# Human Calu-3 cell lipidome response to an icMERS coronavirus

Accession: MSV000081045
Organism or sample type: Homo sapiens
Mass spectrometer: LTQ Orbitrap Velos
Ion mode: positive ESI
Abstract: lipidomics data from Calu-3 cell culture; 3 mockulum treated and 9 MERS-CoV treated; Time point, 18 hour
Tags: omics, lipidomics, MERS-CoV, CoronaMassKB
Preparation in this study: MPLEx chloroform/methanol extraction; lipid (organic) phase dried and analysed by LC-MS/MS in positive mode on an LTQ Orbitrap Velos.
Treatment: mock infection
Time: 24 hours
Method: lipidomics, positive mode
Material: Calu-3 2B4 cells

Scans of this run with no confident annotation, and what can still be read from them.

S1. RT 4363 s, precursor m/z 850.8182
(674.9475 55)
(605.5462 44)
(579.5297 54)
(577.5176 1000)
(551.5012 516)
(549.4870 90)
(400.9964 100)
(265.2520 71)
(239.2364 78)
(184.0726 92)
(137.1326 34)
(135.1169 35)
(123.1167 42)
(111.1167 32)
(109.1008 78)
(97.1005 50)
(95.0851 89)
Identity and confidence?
Best ion formula, uncertain: C54H108NO5+. A better scan would help confirm this. Some main peaks are unassigned, so the spectrum may be mixed.

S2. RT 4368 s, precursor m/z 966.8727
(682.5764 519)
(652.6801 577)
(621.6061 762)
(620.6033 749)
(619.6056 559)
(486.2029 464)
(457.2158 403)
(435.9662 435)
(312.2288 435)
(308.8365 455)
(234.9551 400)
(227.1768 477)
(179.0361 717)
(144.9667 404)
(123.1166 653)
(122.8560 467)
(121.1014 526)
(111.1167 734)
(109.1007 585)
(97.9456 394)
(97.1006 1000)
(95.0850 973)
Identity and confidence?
Best ion formula, uncertain: C63H114NO5+. The selected precursor is its M+2 isotope peak.

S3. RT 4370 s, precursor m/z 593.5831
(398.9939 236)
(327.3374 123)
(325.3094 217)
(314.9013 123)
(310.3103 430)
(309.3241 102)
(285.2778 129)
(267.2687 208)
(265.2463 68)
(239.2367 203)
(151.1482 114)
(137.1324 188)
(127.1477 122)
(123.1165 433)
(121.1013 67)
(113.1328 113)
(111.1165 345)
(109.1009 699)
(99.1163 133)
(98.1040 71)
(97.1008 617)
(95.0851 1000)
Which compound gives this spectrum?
Formula candidates: C39H77O3+, score 0.64. Top candidate: [M+H]+ of C39H76O3. Assuming C39H77O3+: assigned ions: 325.3094 C21H41O2+, 285.2778 C18H37O2+, 267.2687 C18H35O+, 239.2367 C16H31O+, 151.1482 C11H19+, 137.1324 C10H17+, 127.1477 C9H19+, 123.1165 C9H15+, 121.1013 C9H13+, 113.1328 C8H17+, 111.1165 C8H15+, 109.1009 C8H13+, 99.1163 C7H15+, 97.1008 C7H13+, 95.0851 C7H11+. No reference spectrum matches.

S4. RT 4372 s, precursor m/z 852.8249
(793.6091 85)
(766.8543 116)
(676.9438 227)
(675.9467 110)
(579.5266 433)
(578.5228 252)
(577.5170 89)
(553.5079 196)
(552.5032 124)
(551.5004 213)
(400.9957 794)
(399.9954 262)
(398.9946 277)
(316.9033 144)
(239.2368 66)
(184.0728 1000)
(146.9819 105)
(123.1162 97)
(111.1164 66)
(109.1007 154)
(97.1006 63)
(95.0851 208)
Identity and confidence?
Small ions: 123.1162 C9H15+, 111.1164 C8H15+, 109.1007 C8H13+, 97.1006 C7H13+, 95.0851 C7H11+. No confident formula. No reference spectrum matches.

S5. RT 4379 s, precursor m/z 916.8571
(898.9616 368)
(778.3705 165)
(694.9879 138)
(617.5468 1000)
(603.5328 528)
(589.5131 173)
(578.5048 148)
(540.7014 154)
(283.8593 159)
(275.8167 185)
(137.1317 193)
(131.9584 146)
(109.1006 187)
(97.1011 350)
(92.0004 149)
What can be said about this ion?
Small ions: 137.1317 C10H17+, 109.1006 C8H13+, 97.1011 C7H13+. No confident formula. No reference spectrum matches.

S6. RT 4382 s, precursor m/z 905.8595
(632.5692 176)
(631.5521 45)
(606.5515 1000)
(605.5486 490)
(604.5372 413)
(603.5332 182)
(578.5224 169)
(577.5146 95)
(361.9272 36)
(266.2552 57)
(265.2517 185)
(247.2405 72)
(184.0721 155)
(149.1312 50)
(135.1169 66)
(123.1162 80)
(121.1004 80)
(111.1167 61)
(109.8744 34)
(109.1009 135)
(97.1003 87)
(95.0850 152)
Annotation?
Best ion formula, uncertain: C57H113N2O5+. A better scan would help confirm this.

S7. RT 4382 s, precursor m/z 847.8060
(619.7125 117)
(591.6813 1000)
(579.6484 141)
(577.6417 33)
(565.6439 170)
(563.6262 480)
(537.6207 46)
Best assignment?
Best ion formula, uncertain: C55H107O5+.
Assigned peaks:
- 591.6813 = C42H87+
- 619.7125 = C44H91+

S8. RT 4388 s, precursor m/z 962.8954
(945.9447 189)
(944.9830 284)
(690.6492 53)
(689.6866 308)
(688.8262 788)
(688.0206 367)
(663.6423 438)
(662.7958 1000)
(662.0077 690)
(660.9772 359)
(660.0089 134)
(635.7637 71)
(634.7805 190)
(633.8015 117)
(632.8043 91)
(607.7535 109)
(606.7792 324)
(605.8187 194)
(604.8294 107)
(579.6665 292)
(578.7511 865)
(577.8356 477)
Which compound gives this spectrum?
Best ion formula, uncertain: C61H118NO6+. The selected precursor is its M+2 isotope peak.

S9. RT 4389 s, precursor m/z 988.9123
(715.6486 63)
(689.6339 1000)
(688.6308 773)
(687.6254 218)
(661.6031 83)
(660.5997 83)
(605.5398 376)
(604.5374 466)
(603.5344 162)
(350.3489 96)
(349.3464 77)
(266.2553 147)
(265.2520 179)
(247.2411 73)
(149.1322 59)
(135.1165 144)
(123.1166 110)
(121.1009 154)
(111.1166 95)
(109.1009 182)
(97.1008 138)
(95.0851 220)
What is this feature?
Best ion formula, uncertain: C63H120NO6+. The selected precursor is its M+2 isotope peak.

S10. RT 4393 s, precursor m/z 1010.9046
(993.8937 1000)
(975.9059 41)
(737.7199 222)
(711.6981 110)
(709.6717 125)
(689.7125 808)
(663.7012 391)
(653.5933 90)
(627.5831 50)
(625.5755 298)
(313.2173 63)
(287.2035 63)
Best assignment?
Ion formula C65H120NO6+; adduct and structure open.

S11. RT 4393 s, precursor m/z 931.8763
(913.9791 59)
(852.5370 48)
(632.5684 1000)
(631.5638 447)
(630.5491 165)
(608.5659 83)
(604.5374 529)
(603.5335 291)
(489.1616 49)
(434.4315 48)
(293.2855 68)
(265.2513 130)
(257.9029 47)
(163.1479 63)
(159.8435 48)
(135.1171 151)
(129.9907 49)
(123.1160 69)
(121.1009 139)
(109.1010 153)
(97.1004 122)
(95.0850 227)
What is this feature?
Best ion formula, uncertain: C59H115N2O5+. Another ion of the same compound would help confirm this.

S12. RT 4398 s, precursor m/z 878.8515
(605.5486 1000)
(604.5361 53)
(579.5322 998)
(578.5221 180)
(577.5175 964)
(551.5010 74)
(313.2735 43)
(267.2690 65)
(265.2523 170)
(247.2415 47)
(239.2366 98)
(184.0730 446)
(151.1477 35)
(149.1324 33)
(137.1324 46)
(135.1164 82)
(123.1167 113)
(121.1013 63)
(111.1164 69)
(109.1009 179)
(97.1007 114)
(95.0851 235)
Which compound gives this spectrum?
Small ions: 135.1164 C10H15+, 123.1167 C9H15+, 121.1013 C9H13+, 111.1164 C8H15+, 109.1009 C8H13+, 97.1007 C7H13+, 95.0851 C7H11+. No confident formula. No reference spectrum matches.

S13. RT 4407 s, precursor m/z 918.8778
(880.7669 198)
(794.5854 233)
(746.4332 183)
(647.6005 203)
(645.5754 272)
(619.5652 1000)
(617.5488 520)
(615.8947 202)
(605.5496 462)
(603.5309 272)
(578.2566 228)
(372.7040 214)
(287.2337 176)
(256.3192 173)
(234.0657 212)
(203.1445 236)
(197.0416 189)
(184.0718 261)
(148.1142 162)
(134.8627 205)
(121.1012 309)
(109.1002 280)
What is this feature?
Best ion formula, uncertain: C59H116NO5+.

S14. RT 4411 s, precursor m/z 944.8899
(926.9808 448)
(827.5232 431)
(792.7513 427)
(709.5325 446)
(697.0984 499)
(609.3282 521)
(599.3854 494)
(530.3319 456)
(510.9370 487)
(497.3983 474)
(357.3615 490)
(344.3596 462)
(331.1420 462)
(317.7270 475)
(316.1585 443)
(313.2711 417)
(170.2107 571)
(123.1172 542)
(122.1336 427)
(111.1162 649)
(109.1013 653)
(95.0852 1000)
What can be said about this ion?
Best ion formula, uncertain: C61H118NO5+. A better scan would help confirm this.

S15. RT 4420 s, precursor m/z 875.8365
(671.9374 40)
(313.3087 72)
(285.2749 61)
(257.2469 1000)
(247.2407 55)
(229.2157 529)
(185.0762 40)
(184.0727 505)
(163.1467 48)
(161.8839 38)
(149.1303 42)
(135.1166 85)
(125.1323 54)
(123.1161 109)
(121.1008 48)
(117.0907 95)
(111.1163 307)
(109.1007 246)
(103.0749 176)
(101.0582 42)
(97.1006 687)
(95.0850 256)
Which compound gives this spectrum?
Small ions: 135.1166 C10H15+, 125.1323 C9H17+, 123.1161 C9H15+, 117.0907 C6H13O2+, 111.1163 C8H15+, 109.1007 C8H13+, 97.1006 C7H13+, 95.0850 C7H11+. No confident formula. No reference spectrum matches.

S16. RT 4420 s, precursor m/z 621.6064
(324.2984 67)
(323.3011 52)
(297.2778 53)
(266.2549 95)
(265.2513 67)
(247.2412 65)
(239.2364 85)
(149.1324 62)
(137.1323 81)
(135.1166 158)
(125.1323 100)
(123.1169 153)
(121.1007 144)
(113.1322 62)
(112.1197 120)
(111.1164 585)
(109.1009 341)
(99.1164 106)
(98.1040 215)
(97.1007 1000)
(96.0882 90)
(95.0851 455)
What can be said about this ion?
Small ions: 149.1324 C11H17+, 137.1323 C10H17+, 135.1166 C10H15+, 125.1323 C9H17+, 123.1169 C9H15+, 121.1007 C9H13+, 113.1322 C8H17+, 111.1164 C8H15+, 109.1009 C8H13+, 99.1164 C7H15+, 97.1007 C7H13+, 95.0851 C7H11+. Formula candidates: C43H77N2+, score 0.13. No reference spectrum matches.

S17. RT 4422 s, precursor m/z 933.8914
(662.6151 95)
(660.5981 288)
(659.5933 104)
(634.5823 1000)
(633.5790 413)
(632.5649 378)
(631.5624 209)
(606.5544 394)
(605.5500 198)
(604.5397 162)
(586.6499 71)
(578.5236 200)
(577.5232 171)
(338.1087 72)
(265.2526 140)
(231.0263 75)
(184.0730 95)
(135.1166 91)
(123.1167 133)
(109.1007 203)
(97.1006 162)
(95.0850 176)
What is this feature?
Best ion formula, uncertain: C59H117N2O5+. Another ion of the same compound would help confirm this.
Assigned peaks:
- 95.0850 = C7H11+
- 97.1006 = C7H13+
- 109.1007 = C8H13+
- 123.1167 = C9H15+
- 135.1166 = C10H15+
- 265.2526 = C18H33O+
- 604.5397 = C39H72O4+•
- 605.5500 = C39H73O4+
- 633.5790 = C41H77O4+

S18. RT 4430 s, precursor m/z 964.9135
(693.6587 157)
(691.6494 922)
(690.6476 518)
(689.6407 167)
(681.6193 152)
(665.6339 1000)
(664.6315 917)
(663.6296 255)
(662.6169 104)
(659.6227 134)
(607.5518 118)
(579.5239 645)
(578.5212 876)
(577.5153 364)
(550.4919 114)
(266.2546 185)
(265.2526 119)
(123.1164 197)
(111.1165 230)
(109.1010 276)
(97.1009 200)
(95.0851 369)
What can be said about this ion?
Small ions: 123.1164 C9H15+, 111.1165 C8H15+, 109.1010 C8H13+, 97.1009 C7H13+, 95.0851 C7H11+. No confident formula. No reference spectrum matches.

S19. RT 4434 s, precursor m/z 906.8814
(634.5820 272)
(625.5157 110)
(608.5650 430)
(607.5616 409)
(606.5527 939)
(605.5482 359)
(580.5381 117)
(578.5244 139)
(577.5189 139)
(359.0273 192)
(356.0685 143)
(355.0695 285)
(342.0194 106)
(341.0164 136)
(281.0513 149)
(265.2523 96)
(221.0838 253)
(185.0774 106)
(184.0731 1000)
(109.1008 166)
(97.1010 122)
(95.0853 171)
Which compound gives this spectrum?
Small ions: 109.1008 C8H13+, 97.1010 C7H13+, 95.0853 C7H11+. No confident formula. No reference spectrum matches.

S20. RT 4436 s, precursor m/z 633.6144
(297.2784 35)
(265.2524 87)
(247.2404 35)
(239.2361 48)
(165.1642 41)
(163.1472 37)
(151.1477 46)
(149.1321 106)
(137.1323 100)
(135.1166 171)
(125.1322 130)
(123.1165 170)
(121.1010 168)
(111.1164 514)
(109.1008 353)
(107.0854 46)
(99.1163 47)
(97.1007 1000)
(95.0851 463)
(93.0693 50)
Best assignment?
Formula candidates: C42H81O3+, score 0.87. Top candidate: [M+H]+ of C42H80O3. Assuming C42H81O3+: fragment formulas: 265.2524 C18H33O+, 239.2361 C16H31O+, 165.1642 C12H21+, 151.1477 C11H19+, 149.1321 C11H17+, 137.1323 C10H17+, 135.1166 C10H15+, 125.1322 C9H17+, 123.1165 C9H15+, 121.1010 C9H13+, 111.1164 C8H15+, 109.1008 C8H13+, 107.0854 C8H11+, 99.1163 C7H15+, 97.1007 C7H13+, 95.0851 C7H11+, 93.0693 C7H9+. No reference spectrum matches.

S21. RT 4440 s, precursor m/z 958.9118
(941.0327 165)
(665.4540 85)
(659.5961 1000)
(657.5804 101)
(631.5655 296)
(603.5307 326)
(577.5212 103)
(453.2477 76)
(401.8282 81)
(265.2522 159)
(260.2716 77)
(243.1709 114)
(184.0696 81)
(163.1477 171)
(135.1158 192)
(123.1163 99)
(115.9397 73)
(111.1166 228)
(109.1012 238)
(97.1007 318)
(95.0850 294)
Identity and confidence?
Best ion formula, uncertain: C62H120NO5+. A better scan would help confirm this.
Assigned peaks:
- 95.0850 = C7H11+
- 97.1007 = C7H13+
- 109.1012 = C8H13+
- 111.1166 = C8H15+
- 123.1163 = C9H15+
- 135.1158 = C10H15+
- 163.1477 = C12H19+
- 265.2522 = C18H33O+
- 631.5655 = C41H75O4+
- 659.5961 = C43H79O4+

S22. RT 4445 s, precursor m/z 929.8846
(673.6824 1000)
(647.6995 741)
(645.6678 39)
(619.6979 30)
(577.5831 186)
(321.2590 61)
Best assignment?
Best ion formula, uncertain: C61H117O5+.
Assigned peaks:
- 673.6824 = C46H89O2+
